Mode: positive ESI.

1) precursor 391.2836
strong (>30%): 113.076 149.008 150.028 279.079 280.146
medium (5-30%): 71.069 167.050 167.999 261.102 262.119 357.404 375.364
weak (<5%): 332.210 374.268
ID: The ion is C24H39O4+. This scan alone may not settle the call. Much of the strong signal is not assigned to this ion. Eluted at 897 s.

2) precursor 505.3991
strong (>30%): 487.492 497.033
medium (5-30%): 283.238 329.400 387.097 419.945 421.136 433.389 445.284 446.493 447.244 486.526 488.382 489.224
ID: Ion formula probably C30H53N2O4+. This scan alone may not settle the call. Eluted at 899 s.

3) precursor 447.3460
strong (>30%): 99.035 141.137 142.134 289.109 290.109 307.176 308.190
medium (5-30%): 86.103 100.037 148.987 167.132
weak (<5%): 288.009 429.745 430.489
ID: Ion formula probably C28H47O4+. This scan alone may not settle the call. Much of the strong signal is not assigned to this ion. Eluted at 900 s.

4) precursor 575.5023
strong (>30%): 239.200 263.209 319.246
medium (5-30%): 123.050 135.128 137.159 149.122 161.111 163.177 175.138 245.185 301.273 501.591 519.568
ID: The ion is C37H67O4+. This scan alone may not settle the call. Eluted at 901 s.

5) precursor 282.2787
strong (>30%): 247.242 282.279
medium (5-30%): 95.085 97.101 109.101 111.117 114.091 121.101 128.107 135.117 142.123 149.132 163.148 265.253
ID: Neutral losses: NH3 to 265.253, H2O + NH3 to 247.242. Peaks explained: 265.253 C18H33O+, 247.242 C18H31+, 149.132 C11H17+, 135.117 C10H15+, 114.091 C6H12NO+, 97.101 C7H13+. A weak lead: FA 18:1 amide, C18H35NO, [M+H]+. Eluted at 906 s.

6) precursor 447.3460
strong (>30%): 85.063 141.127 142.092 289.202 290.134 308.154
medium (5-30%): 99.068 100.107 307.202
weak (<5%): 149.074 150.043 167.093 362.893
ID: Ion formula probably C28H47O4+. Much of the strong signal is not assigned to this ion. Eluted at 909 s.

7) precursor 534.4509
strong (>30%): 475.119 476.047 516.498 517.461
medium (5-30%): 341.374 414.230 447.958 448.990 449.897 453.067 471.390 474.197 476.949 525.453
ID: Ion formula probably C33H60NO4+. Much of the strong signal is not assigned to this ion. Eluted at 917 s.

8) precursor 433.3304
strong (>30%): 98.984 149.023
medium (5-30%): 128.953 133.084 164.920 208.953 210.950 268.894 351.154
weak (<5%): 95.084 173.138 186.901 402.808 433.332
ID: Ion formula probably C27H45O4+. Much of the strong signal is not assigned to this ion. Eluted at 920 s.

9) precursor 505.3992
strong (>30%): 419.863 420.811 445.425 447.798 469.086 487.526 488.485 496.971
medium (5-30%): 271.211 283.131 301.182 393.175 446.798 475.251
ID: Likely siloxane background ion. This scan alone may not settle the call. Eluted at 937 s.

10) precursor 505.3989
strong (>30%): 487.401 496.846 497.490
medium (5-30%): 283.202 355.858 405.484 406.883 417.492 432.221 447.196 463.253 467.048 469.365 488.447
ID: Likely siloxane background ion. This scan alone may not settle the call. Eluted at 947 s.

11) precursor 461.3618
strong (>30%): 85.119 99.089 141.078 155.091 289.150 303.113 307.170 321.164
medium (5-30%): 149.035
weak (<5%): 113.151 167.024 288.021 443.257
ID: The ion is C29H49O4+. This scan alone may not settle the call. Much of the strong signal is not assigned to this ion. Eluted at 963 s.

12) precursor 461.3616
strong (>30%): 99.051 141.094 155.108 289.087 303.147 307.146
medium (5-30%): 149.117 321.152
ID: The ion is C29H49O4+. This scan alone may not settle the call. Much of the strong signal is not assigned to this ion. Eluted at 974 s.

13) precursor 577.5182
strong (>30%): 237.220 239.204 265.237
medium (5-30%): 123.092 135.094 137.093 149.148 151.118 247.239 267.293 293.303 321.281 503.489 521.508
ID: The ion is C37H69O4+. This scan alone may not settle the call. Eluted at 994 s.

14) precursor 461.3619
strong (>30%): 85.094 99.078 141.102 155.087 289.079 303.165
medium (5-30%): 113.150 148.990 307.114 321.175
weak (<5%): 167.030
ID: The ion is C29H49O4+. This scan alone may not settle the call. Much of the strong signal is not assigned to this ion. Eluted at 998 s.

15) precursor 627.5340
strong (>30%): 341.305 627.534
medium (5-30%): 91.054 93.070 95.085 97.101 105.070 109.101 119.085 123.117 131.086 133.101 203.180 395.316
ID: Ion formula probably C41H71O4+. Eluted at 1000 s.

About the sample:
Organism: Homo sapiens
Run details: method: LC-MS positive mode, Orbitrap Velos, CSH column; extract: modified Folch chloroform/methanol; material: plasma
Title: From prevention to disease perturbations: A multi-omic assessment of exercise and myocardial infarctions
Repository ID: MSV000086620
